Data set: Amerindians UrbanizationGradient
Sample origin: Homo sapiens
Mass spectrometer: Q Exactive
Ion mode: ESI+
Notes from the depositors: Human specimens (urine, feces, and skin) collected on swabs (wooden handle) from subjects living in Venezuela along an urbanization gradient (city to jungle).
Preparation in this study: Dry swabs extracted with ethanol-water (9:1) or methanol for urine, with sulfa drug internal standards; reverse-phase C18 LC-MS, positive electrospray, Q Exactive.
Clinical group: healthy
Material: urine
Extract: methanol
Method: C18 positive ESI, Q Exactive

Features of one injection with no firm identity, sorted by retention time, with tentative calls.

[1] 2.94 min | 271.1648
271.1654 : 26 [C13H23N2O4+ precursor]
254.1390 : 25
253.1962 : 22
151.0756 : 423 [C9H11O2+ loss of C4H12N2O2]
147.0766 : 187 [C5H11N2O3+ loss of C8H12O]
142.1229 : 105 [C8H16NO+ loss of C5H7NO3]
133.0650 : 147 [C9H9O+ loss of C4H14N2O3]
130.0501 : 999 [C5H8NO3+ loss of C8H15NO]
129.0660 : 192 [C5H9N2O2+ loss of C8H14O2]
125.0963 : 84 [C8H13O+ loss of C5H10N2O3]
123.0806 : 29
101.0711 : 62 [C4H9N2O+ loss of C9H14O3]
97.1014 : 94 [C7H13+ loss of C6H10N2O4]
95.0857 : 21
84.0447 : 227 [C4H6NO+ loss of C9H17NO3]
83.0607 : 70 [C4H7N2+ loss of C9H16O4]
55.0548 : 64 [C4H7+]
Assignment: Likely formula C13H22N2O4 ([M+H]+, ion C13H23N2O4+).

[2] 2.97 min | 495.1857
447.3475 : 23
177.0913 : 385 [C11H13O2+]
175.0755 : 22
163.0756 : 479 [C10H11O2+]
152.0791 : 36
151.0756 : 999 [C9H11O2+]
145.0651 : 31
137.0599 : 293 [C8H9O2+]
133.0649 : 26
131.0493 : 66 [C9H7O+]
123.0807 : 24
Assignment: Tentative composition C24H31O11+.

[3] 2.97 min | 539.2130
345.1702 : 185 [C20H25O5+ loss of C6H10O7]
328.1626 : 39
327.1592 : 452 [C20H23O4+]
235.1331 : 20
221.1178 : 27
217.1227 : 67 [C14H17O2+]
205.1227 : 199 [C13H17O2+]
203.1068 : 81 [C13H15O2+]
191.1068 : 57 [C12H15O2+]
189.0912 : 44 [C12H13O2+]
177.0912 : 135 [C11H13O2+]
175.0756 : 102 [C11H11O2+]
165.0914 : 40 [C10H13O2+]
163.0756 : 44 [C10H11O2+]
157.0651 : 30
153.0912 : 64 [C9H13O2+]
151.0756 : 393 [C9H11O2+]
149.0600 : 29
141.0184 : 53 [C6H5O4+]
137.0599 : 54 [C8H9O2+]
133.0649 : 26
131.0341 : 26
124.0476 : 28
123.0442 : 999 [C7H7O2+]
113.0234 : 33
85.0286 : 58 [C4H5O2+]
Assignment: Tentative composition C26H35O12+.
Possible structures for C26H34O12 [M+H]+ (probability): O=COC(CCc1ccc(O)c(O)c1)CC(CCc1ccc(O)c(O)c1)OC1OC(CO)C(O)C(O)C1O 21% | COc1ccc(CC(COC2OC(C(=O)O)C(O)C(O)C2O)C(CO)Cc2ccc(O)c(O)c2)cc1OC (in silico) 4% | something else 75%
